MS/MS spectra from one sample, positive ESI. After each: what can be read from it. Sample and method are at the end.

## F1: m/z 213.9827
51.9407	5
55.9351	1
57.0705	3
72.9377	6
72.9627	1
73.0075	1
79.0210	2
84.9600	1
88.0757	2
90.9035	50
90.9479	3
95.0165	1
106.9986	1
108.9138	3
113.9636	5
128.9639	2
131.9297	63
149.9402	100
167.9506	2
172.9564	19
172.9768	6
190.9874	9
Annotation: Likely inorganic or metal-containing ion. It comes off at 374 s.

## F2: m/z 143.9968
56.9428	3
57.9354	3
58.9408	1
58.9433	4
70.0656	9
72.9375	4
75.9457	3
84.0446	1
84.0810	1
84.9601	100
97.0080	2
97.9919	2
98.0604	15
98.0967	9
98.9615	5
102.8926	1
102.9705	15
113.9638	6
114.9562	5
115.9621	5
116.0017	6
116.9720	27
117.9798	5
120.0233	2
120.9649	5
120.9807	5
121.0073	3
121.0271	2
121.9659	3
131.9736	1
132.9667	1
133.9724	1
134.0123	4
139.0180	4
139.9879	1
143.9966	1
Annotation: Likely inorganic or metal-containing ion. It comes off at 386 s.

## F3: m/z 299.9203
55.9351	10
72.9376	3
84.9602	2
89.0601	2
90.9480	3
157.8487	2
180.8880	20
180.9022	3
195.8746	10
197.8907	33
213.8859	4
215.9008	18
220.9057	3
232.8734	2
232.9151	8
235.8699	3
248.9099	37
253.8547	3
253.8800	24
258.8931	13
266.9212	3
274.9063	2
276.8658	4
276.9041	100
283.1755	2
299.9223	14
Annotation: Likely inorganic or metal-containing ion. It comes off at 373 s.

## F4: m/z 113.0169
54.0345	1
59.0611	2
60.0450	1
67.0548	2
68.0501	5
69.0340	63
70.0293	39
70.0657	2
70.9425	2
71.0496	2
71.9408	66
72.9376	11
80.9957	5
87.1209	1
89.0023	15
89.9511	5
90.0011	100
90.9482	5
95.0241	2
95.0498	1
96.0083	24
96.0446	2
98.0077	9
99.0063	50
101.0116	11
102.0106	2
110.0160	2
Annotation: Unknown. It comes off at 361 s.

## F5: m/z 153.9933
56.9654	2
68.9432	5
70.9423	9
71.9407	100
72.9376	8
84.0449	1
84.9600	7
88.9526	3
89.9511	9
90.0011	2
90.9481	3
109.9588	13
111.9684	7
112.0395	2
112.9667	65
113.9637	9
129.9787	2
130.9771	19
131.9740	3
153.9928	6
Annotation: Likely inorganic or metal-containing ion. It comes off at 363 s.

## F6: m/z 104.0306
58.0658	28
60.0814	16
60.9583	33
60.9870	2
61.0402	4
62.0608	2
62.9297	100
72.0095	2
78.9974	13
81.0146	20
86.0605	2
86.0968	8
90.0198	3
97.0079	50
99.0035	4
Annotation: Unassigned. It comes off at 364 s.

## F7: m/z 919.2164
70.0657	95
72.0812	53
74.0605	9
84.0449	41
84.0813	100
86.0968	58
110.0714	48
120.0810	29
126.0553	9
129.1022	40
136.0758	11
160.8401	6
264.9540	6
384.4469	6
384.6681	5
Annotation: Fragments with one fitting formula: 126.0553 C6H8NO2+, 120.0810 C8H10N+, 110.0714 C5H8N3+, 86.0968 C5H12N+, 84.0813 C5H10N+, 84.0449 C4H6NO+, 74.0605 C3H8NO+, 72.0812 C4H10N+, 70.0657 C4H8N+. Commonly read as 120.0810 (phenylalanine immonium), 110.0714 (histidine immonium), 86.0968 (leucine or isoleucine immonium), though other structures fit. It comes off at 366 s.

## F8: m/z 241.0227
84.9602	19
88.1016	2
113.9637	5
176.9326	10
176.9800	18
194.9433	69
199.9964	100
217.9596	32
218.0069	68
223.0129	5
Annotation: Likely calcium adduct ion: CaC6H12NO5Na+. It comes off at 381 s.

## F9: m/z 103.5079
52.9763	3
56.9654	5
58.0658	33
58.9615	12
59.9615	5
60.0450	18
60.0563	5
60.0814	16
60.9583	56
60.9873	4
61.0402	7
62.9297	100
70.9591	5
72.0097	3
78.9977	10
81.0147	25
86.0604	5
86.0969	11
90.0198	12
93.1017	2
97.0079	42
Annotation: No confident match or formula. It comes off at 359 s.

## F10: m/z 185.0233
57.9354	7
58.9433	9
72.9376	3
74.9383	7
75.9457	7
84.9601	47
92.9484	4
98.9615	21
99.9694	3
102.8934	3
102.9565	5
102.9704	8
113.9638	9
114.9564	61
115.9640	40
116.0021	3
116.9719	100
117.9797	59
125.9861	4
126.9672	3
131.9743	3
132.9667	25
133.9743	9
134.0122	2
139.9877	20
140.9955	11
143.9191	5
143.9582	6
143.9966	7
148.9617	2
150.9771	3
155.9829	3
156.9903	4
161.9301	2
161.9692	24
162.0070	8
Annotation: Likely inorganic or metal-containing ion. It comes off at 365 s.

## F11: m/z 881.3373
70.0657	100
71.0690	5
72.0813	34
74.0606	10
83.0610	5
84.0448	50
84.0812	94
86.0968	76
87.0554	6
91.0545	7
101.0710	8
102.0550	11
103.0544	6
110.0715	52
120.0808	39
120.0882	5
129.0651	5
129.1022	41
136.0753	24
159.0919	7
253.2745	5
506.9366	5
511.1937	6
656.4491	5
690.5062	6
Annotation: Fragments with one fitting formula: 159.0919 C10H11N2+, 120.0808 C8H10N+, 103.0544 C8H7+, 102.0550 C4H8NO2+, 101.0710 C4H9N2O+, 91.0545 C7H7+, 87.0554 C3H7N2O+, 86.0968 C5H12N+, 84.0812 C5H10N+, 84.0448 C4H6NO+, 83.0610 C4H7N2+, 74.0606 C3H8NO+, 72.0813 C4H10N+, 70.0657 C4H8N+. Commonly read as 120.0808 (phenylalanine immonium), 86.0968 (leucine or isoleucine immonium), 84.0812 (lysine or pipecolate immonium), though other structures fit. It comes off at 358 s.

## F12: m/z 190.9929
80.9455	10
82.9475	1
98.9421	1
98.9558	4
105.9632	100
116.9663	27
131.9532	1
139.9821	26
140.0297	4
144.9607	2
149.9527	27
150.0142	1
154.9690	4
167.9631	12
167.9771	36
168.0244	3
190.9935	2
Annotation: Likely inorganic or metal-containing ion. It comes off at 385 s.

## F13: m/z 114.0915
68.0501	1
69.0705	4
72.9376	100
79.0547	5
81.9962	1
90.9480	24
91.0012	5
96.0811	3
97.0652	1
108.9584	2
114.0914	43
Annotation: Tentative composition C6H12NO+. Some main peaks are unassigned, so the spectrum may be mixed. It comes off at 360 s.

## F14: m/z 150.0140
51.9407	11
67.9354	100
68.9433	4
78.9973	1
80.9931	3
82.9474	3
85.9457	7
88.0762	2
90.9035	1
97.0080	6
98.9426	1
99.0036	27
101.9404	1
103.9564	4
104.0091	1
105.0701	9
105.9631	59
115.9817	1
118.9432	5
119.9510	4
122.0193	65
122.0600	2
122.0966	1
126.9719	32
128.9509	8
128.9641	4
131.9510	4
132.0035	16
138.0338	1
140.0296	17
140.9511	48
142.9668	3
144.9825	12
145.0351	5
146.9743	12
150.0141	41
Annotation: Likely inorganic or metal-containing ion. It comes off at 371 s.

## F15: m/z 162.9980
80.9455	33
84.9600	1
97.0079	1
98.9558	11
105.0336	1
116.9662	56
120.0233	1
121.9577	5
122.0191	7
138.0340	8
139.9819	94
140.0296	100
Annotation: Likely inorganic or metal-containing ion. It comes off at 379 s.

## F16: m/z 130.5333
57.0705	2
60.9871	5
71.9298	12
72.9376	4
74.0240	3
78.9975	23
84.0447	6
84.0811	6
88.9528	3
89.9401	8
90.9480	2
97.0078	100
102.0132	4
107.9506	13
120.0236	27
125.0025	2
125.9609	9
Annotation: Unknown. It comes off at 378 s.

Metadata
Mass spectrometer: q-exactive plus
Sample metadata: run type: blank
Data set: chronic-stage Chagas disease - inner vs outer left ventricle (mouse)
